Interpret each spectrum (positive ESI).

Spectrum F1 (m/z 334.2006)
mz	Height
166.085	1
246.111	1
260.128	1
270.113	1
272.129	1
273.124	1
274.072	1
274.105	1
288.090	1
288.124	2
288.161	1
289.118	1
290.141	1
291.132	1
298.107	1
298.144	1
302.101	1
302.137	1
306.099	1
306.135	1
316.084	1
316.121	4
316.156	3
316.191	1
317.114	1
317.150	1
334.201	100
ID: Tentative composition C19H28NO4+. This spectrum alone may not be enough to confirm it. Retention 2.9 min.

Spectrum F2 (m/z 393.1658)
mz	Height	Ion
124.075	2
301.116	1
303.134	2	C19H20NaO2+
315.131	2
319.128	3	C19H20NaO3+
329.109	1
331.127	1
331.165	1	C21H24NaO2+
333.105	2
333.143	4
343.091	2
343.128	2
347.125	5
347.159	5	C21H24NaO3+
348.145	2
349.138	2
349.177	3	C21H26NaO3+
357.144	2
358.129	1
361.104	3
361.140	7	C21H22NaO4+
365.174	1
375.117	7
375.155	15	C22H24NaO4+
375.191	2
376.103	1
376.141	2
393.166	100	C22H26NaO5+ precursor
ID: Tentative composition C22H26NaO5+. A better scan would help confirm this. Retention 2.9 min.

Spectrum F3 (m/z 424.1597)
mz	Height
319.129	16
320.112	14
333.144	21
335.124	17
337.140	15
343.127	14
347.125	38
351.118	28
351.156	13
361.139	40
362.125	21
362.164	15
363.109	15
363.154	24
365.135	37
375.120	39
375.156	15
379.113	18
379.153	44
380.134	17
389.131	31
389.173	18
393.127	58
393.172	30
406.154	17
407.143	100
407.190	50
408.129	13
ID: No confident formula. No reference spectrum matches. Retention 2.9 min.

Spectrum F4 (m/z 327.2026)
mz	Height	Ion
89.059	100	C4H9O2+ (*CCOCCO)
107.070	8	C4H11O3+ (*OCCOCCO)
133.085	82	C6H13O3+ (*CCOCCOCCO)
177.112	16	C8H17O4+ (*CCOCCOCCOCCO)
253.118	4
267.137	3
281.119	4
281.153	3
283.174	3
295.132	4
309.115	4
309.149	8
310.128	6
327.201	47	C14H31O8+ precursor
ID: [M+H]+ of C14H30O8, probably heptaethylene glycol, OCCOCCOCCOCCOCCOCCOCCO. Retention 3.0 min.
Ranked candidates for C14H30O8 [M+H]+: heptaethylene glycol, OCCOCCOCCOCCOCCOCCOCCO: 85%; none of these: 15%

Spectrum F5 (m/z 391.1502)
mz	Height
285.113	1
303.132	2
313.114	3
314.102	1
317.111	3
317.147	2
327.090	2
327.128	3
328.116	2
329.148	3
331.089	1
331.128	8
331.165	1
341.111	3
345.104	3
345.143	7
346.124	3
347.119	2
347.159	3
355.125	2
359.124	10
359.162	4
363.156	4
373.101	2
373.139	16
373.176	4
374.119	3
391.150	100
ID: Reads as metal adduct ion. Retention 3.0 min.

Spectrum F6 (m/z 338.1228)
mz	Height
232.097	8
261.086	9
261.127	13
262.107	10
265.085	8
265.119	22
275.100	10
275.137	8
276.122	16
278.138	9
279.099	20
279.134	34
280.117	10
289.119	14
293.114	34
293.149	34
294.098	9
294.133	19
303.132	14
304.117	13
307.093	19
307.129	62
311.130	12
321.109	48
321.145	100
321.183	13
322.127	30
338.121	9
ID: Precursor loses CO2 to 294.133. No confident formula. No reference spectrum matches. Retention 3.0 min.

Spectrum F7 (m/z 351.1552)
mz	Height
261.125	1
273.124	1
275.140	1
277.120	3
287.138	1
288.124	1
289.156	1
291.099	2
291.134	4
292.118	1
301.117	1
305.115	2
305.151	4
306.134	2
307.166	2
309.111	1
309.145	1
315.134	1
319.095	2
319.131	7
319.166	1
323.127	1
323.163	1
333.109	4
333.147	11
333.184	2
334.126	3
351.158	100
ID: Precursor loses 2 H2O to 315.134, C2H4O2 to 291.134, CH2O2 + H2O to 287.138. No confident formula. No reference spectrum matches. Retention 3.0 min.

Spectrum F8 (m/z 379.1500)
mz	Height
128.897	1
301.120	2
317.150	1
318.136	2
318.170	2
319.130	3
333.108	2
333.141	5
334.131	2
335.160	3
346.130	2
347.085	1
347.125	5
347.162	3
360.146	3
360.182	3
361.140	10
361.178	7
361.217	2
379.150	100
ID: C21H24NaO5+; most likely C21H24O5 as [M+Na]+. No structure assigned. Retention 3.0 min.

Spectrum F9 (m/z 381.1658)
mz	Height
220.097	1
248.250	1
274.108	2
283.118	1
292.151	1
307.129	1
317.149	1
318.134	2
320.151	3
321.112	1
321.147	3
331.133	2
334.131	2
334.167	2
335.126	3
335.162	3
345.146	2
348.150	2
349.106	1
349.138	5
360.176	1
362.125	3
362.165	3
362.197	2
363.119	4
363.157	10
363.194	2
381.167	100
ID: Tentative composition C19H21N6O3+. A better scan would help confirm this. Retention 3.0 min.

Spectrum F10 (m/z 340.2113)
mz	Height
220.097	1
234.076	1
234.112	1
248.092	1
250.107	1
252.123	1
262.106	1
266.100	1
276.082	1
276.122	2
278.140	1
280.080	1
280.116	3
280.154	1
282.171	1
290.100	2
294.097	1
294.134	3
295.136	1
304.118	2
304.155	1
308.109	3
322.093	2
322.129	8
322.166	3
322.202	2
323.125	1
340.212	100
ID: Probably not a sample metabolite as such: calcium adduct ion, CaC12H34N3O5+. Retention 3.0 min.

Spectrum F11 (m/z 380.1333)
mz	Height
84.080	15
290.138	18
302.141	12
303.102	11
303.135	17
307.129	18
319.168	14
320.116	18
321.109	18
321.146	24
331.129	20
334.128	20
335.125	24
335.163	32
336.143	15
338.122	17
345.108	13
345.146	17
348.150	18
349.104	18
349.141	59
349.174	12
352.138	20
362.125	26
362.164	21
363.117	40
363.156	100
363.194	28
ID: Precursor loses CO to 352.138, C2H2O to 338.122, CO2 to 336.143, CH2O2 to 334.128. Fragments with one fitting formula: 84.080 C5H10N+. Possible markers: 84.080 (lysine or pipecolate immonium). No confident formula. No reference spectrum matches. Retention 3.1 min.

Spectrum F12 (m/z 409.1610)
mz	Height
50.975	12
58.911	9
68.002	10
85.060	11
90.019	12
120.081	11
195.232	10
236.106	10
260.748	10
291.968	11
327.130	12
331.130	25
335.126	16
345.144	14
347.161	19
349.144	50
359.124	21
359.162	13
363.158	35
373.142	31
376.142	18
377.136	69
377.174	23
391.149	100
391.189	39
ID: Precursor loses H2O to 391.149, CH2O2 + H2O to 345.144. Fragments with one fitting formula: 120.081 C8H10N+. No confident formula. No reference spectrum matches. Retention 3.1 min.

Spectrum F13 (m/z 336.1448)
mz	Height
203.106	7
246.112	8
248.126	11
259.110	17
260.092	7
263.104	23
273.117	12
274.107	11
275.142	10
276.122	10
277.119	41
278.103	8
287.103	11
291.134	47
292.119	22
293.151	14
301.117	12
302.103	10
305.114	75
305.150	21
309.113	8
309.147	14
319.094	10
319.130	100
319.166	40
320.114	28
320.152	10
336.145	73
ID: Reads as metal adduct ion. Retention 3.1 min.

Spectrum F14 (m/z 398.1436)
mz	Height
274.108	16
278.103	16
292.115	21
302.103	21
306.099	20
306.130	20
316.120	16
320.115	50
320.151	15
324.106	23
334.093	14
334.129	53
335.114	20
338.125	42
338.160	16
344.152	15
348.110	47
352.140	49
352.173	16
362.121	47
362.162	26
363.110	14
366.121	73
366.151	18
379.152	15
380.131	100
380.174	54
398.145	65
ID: Precursor loses 2 H2O to 362.121. No confident formula. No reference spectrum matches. Retention 3.1 min.

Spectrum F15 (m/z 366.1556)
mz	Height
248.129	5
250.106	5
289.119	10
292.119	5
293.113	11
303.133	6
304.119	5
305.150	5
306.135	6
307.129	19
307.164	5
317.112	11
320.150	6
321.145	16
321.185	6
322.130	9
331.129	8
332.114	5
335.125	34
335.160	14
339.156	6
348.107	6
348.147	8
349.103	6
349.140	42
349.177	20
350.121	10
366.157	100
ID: Precursor loses CH2O2 to 320.150. No confident formula. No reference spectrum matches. Retention 3.1 min.

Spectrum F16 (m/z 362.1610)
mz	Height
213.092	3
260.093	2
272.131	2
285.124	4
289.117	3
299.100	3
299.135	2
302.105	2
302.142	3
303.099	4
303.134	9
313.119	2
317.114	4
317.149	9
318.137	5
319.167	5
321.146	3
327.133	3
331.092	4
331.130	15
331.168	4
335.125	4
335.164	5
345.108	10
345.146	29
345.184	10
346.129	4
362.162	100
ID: Reads as metal adduct ion. Retention 3.2 min.

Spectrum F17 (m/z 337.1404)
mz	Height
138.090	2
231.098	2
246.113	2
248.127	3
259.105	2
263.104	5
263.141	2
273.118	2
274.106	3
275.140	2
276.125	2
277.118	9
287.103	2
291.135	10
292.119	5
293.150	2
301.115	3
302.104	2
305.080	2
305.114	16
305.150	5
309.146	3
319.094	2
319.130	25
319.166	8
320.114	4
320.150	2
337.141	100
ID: Precursor loses H2O to 319.130, CH4O to 305.114, CH2O2 to 291.135, C2H4O2 to 277.118. No confident formula. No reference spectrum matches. Retention 3.2 min.

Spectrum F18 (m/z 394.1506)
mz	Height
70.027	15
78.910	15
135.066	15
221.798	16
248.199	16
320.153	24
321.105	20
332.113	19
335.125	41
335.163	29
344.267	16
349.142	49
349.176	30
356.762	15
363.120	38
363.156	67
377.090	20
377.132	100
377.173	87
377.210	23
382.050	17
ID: Tentative composition C19H24NO8+. A better scan would help confirm this. Retention 3.2 min.

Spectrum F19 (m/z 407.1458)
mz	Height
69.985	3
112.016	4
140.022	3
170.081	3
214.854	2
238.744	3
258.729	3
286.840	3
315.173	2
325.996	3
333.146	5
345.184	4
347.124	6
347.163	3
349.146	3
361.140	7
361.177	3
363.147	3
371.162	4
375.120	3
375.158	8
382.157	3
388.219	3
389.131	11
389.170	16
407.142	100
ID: Tentative composition C22H24NaO6+. Retention 3.2 min.

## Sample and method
Source given for the study: environmental samples
Instrument: Q Exactive
Material: deep seawater dissolved organic matter
Setting: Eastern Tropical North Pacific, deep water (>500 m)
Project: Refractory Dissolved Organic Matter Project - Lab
Keywords: dissolved organic matter
Repository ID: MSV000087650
